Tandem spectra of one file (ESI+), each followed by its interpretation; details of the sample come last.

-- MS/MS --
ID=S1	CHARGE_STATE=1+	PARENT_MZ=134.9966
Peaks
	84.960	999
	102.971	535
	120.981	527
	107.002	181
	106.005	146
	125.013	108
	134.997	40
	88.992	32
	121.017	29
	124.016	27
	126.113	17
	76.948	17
Likely metal adduct ion. Retention 411 s.

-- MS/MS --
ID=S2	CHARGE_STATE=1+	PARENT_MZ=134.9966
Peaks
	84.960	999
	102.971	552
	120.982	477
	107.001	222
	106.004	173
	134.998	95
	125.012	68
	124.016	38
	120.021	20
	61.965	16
Likely metal adduct ion. Retention 415 s.

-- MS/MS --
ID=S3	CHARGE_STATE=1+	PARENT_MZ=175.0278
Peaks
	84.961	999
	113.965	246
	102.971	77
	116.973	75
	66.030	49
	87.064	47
Likely inorganic or metal-containing ion. Retention 415 s.

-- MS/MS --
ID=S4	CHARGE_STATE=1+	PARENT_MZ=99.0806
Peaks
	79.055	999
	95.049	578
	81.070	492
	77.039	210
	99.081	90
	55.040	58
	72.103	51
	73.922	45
C6H11O+; most likely C6H10O as [M+H]+. No structure assigned. Retention 417 s.

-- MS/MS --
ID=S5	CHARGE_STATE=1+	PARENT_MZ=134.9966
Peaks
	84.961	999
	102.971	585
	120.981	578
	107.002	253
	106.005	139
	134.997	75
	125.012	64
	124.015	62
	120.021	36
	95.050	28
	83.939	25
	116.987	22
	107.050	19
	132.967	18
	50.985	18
Likely metal adduct ion. Retention 419 s.

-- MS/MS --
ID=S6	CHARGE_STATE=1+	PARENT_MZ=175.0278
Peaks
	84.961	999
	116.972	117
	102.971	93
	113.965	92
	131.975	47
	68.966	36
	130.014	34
Likely inorganic or metal-containing ion. Retention 421 s.

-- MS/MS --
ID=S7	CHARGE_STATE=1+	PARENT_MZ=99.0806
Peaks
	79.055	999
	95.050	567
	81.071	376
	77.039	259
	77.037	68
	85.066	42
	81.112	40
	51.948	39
C6H11O+; most likely C6H10O as [M+H]+. No structure assigned. Retention 421 s.

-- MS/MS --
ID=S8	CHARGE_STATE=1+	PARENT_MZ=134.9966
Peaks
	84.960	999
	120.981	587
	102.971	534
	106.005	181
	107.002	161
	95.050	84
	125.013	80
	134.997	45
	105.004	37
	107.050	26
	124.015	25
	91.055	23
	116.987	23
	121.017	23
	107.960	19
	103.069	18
Likely inorganic or metal-containing ion. Retention 423 s.

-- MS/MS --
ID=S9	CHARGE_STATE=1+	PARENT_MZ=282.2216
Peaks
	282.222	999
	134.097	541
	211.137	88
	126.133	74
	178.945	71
C20H28N+; most likely C20H27N as [M+H]+. No structure assigned. Class: Benzene and substituted derivatives. Retention 425 s.
Peak formulas, by exact mass: 134.097 C9H12N+ loss of C11H16; 282.222 precursor

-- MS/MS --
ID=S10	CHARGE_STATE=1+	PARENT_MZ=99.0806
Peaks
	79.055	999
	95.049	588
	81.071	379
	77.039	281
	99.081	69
C6H11O+; most likely C6H10O as [M+H]+. No structure assigned. Retention 425 s.

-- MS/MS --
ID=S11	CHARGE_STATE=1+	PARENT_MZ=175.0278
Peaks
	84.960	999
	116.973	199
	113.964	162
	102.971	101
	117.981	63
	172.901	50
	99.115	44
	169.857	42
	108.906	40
Likely inorganic or metal-containing ion. Retention 426 s.

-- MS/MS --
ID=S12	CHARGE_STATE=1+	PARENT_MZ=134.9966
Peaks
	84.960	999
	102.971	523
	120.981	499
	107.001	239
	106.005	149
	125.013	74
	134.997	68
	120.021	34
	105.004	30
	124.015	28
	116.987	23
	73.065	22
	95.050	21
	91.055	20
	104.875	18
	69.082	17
Likely metal adduct ion. Retention 426 s.

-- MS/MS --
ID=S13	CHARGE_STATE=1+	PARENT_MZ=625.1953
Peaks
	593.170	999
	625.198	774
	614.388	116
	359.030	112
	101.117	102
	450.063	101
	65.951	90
Losses from the precursor: CH4O to 593.170. Ranked ion formulas (unconfirmed): C23H38NaO18+ 0.16. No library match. Retention 427 s.

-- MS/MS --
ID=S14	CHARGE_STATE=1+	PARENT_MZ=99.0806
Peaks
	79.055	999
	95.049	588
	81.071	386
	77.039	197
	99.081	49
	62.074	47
C6H11O+; most likely C6H10O as [M+H]+. No structure assigned. Retention 429 s.

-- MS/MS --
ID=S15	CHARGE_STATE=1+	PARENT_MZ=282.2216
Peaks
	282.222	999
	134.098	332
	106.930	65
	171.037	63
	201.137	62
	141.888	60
Ion formula probably C20H28N+. Retention 430 s.

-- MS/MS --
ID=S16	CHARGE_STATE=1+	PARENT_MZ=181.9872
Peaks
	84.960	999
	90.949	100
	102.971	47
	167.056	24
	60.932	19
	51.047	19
Likely inorganic or metal-containing ion. This scan alone may not settle the call. Retention 431 s.

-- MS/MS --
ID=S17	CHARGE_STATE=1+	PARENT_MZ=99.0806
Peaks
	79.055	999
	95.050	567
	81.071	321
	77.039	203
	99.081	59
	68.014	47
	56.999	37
C6H11O+; most likely C6H10O as [M+H]+. No structure assigned. Retention 433 s.

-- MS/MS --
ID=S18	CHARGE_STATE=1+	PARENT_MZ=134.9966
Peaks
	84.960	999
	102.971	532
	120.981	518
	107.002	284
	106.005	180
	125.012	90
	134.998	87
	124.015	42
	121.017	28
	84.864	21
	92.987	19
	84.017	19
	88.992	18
Likely calcium adduct ion: CaC2H7O4+. Retention 434 s.

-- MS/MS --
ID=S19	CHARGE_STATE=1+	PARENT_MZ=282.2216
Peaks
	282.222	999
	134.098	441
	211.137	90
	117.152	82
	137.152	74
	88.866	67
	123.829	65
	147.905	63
The ion is C20H28N+. This scan alone may not settle the call. Retention 435 s.

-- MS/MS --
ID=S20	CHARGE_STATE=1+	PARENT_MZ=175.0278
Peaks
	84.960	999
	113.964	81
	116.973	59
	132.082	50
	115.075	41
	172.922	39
Likely inorganic or metal-containing ion. This scan alone may not settle the call. Retention 436 s.

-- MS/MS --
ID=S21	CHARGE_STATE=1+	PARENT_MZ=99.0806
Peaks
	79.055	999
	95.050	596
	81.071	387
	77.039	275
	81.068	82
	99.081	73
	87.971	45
C6H11O+; most likely C6H10O as [M+H]+. No structure assigned. Retention 437 s.

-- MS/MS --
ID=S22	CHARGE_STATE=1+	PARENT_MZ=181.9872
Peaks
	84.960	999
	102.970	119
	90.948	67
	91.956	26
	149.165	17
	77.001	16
Likely inorganic or metal-containing ion. This scan alone may not settle the call. Retention 437 s.

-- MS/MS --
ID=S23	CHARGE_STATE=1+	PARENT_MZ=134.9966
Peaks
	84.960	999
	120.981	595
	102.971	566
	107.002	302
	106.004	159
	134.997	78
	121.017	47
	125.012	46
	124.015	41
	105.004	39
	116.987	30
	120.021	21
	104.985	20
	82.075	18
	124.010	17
Likely metal adduct ion. Retention 438 s.

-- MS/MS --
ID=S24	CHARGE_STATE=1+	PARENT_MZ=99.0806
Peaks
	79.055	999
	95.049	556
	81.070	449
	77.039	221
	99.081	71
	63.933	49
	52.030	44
C6H11O+; most likely C6H10O as [M+H]+. No structure assigned. Retention 441 s.

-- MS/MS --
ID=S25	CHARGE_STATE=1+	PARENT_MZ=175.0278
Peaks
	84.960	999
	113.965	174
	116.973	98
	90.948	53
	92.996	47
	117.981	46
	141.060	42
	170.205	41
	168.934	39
Likely inorganic or metal-containing ion. This scan alone may not settle the call. Retention 441 s.

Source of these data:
Acquired on: Thermo Fusion
This injection: material: metabolite standards; run type: standard
Title: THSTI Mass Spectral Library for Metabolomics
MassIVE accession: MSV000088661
